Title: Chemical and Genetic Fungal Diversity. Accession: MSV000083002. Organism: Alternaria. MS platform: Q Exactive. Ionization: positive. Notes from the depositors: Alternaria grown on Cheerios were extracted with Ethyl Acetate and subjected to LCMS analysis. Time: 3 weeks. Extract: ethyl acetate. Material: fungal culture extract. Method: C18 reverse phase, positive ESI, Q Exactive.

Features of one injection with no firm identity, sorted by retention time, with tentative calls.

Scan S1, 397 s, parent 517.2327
s [>20%]:
517.2325 [C27H39ClNaO6+ precursor] / 481.2559 [C27H38NaO6+ loss of HCl]
w [<5%]:
482.2596 / 420.0992 / 302.1743 / 476.1684 / 432.0969 / 95.0858 / 81.0699
Annotation?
Likely formula C27H39ClO6 ([M+Na]+, ion C27H39ClNaO6+). Confidence 0.81.

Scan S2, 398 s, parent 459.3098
s [>20%]:
69.0700 [C5H9+] / 441.3005 [C28H41O4+ loss of H2O] / 423.2898 [C28H39O3+ loss of 2 H2O] / 83.0855 [C6H11+] / 299.1645 [C19H23O3+] / 397.3101 [C27H41O2+ loss of CH2O3] / 191.1067 [C12H15O2+] / 60.0447 / 95.0856 [C7H11+] / 459.3156 [C28H43O5+ precursor]
What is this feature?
Likely formula C28H42O5 ([M+H]+, ion C28H43O5+). Confidence 0.82.
Chance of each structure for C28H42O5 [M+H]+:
  CC(C)C(C)C=CC(C)C1CCC2(O)C3=CC(=O)C45CC(O)CCC4(C)C3(CCC12C)OO5 (in silico) 0.11
  not listed 0.89

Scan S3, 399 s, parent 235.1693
s [>20%]:
235.1693 [C15H23O2+ precursor]
m [5-20%]:
179.1067 [C11H15O2+ loss of C4H8] / 57.0702 [C4H9+]
w [<5%]:
217.0859 / 175.0756 / 191.0704 / 123.0441 [C7H7O2+] / 189.0910 / 180.1101 / 161.0963 [C11H13O+ loss of C4H10O]
Best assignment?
Likely 3,5-Ditert-butyl-4-hydroxybenzaldehyde, CC(C)(C)c1cc(C=O)cc(C(C)(C)C)c1O (C15H22O2, [M+H]+). Confidence 0.87.
Chance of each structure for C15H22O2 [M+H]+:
  3,5-Ditert-butyl-4-hydroxybenzaldehyde, CC(C)(C)c1cc(C=O)cc(C(C)(C)C)c1O 0.87
  3,5-Di-tert-butylsalicylaldehyde, CC(C)(C)c1cc(C=O)c(O)c(C(C)(C)C)c1 0.06
  not listed 0.07

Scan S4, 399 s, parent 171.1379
s [>20%]:
171.1378 [C10H19O2+ precursor] / 89.0709 / 99.0805 [C6H11O+ loss of C4H8O] / 71.0856 [C5H11+]
m [5-20%]:
72.0444 / 81.0699 [C6H9+ loss of C4H10O2] / 111.0805 [C7H11O+ loss of C3H8O] / 130.0499 / 153.0910 / 69.0700 [C5H9+]
What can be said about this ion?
Likely formula C10H18O2 ([M+H]+, ion C10H19O2+). Confidence 0.97.
Chance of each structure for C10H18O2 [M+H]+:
  3-methylnonane-2,4-dione, CCCCCC(=O)C(C)C(C)=O 0.12
  not listed 0.88

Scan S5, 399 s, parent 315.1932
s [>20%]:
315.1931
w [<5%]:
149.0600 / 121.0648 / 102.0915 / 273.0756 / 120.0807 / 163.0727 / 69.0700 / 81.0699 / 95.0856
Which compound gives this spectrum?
Low-mass fragments fit 121.0648 C8H9O+, 120.0807 C8H10N+, 102.0915 C5H12NO+, 95.0856 C7H11+, 81.0699 C6H9+, 69.0700 C5H9+. Commonly read as 120.0807 (phenylalanine immonium), though other structures fit. Formula: undetermined. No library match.

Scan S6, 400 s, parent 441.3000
s [>20%]:
441.3020 [C28H41O4+ precursor] / 423.2894 [C28H39O3+ loss of H2O] / 201.1638 [C15H21+] / 69.0700 [C5H9+] / 281.1894 [C20H25O+] / 167.0790 / 400.2479 / 196.0969 / 81.0699 [C6H9+] / 83.0855 [C6H11+]
Best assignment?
Ion formula C28H41O4+; adduct and structure open. A better scan would help confirm this. Confidence 0.97.

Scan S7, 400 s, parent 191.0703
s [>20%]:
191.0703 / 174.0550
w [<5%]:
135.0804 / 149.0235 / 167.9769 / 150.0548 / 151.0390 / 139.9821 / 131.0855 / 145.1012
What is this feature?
Reads as calcium adduct ion (CaC5H15N2O3+). Confidence 0.74.

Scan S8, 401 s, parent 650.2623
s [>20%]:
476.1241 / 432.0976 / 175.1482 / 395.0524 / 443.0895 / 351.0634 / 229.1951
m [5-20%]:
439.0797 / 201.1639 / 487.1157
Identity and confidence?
Formula: undetermined. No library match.

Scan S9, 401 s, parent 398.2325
s [>20%]:
188.0554 / 152.0342 [C7H6NO3+] / 229.1951 [C17H25+] / 84.0444 [C4H6NO+] / 173.1325 [C13H17+] / 102.0550 [C4H8NO2+] / 170.0448 [C7H8NO4+]
m [5-20%]:
398.2323 [C24H32NO4+ precursor] / 201.1638 [C15H21+] / 159.1168 [C12H15+]
Best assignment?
Likely formula C24H31NO4 ([M+H]+, ion C24H32NO4+). Confidence 0.94.
Chance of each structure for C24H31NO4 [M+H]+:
  Altercrasin E, CC=CC1C=C2C=CC3CC(C)CCC3C2(C)C(=O)C12C(=O)NC(C(C)O)C2=O 0.15
  CC=CC=CC1C=CC2CC(C)C=CC2C1(C)C(O)=C1C(=O)NC(C(C)O)C1=O (in silico) 0.10
  not listed 0.75

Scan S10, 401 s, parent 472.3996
s [>20%]:
472.3995 [C27H54NO5+ precursor] / 60.0447 [C2H6NO+] / 216.1594 [C11H22NO3+] / 300.2896 [C18H38NO2+] / 282.2791 [C18H36NO+]
m [5-20%]:
198.1489 [C11H20NO2+] / 454.3888 [C27H52NO4+ loss of H2O] / 270.2791 [C17H36NO+] / 301.2930
w [<5%]:
95.0855 [C7H11+]
What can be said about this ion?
A weak lead: Cer 27:1;O4, C27H53NO5, [M+H]+. Confidence 0.68.

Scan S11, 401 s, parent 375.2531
s [>20%]:
315.1935 / 109.1012 [C8H13+] / 189.1638 [C14H21+] / 69.0700 [C5H9+] / 153.0546 [C8H9O3+] / 334.1483 / 325.2158 [C22H29O2+ loss of CH6O2] / 95.0855 [C7H11+] / 123.0440 [C7H7O2+] / 201.1638 [C15H21+]
What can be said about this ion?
Likely formula C23H34O4 ([M+H]+, ion C23H35O4+). Confidence 0.78.

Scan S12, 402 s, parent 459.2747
s [>20%]:
191.1066 [C12H15O2+] / 135.0804 [C9H11O+]
m [5-20%]:
173.0961 [C12H13O+] / 192.1100
w [<5%]:
309.2060 [C18H29O4+] / 323.1640 / 235.1327
Annotation?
Likely CCCCOCCOCC(O)COc1ccc(C(C)(C)c2ccc(OCC3CO3)cc2)cc1 (C27H38O6, [M+H]+). Confidence 0.71.
Chance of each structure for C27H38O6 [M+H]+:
  CCCCOCCOCC(O)COc1ccc(C(C)(C)c2ccc(OCC3CO3)cc2)cc1 0.71
  not listed 0.29

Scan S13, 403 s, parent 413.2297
s [>20%]:
413.2298 [C23H34NaO5+ precursor] / 273.1826 [C16H26NaO2+] / 271.2058 [C19H27O+]
m [5-20%]:
253.1951 [C19H25+] / 163.0366 [C7H8NaO3+] / 214.1074 / 182.1177 / 274.1859 / 85.0648 [C5H9O+]
w [<5%]:
157.1012 [C12H13+]
Best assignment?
Likely formula C23H34O5 ([M+Na]+, ion C23H34NaO5+). Confidence 0.77.

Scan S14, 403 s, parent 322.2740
s [>20%]:
62.0603 [C2H8NO+]
m [5-20%]:
95.0855 [C7H11+] / 81.0699 [C6H9+] / 322.2751 [C20H36NO2+ precursor] / 67.0544 [C5H7+] / 179.1431 [C12H19O+] / 93.0699 [C7H9+] / 121.1012 [C9H13+] / 109.1012 [C8H13+] / 107.0855 [C8H11+]
Annotation?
A weak lead: NAE 18:3, C20H35NO2, [M+H]+. Confidence 0.97.

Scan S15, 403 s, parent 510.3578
s [>20%]:
377.3199 [C28H41+] / 159.1168 [C12H15+] / 157.1012 [C12H13+]
m [5-20%]:
378.3234 / 69.0700 [C5H9+] / 171.1168 [C13H15+]
w [<5%]:
253.1951 / 149.1324
What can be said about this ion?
Tentative composition C32H48NO4+. Confidence 0.88.
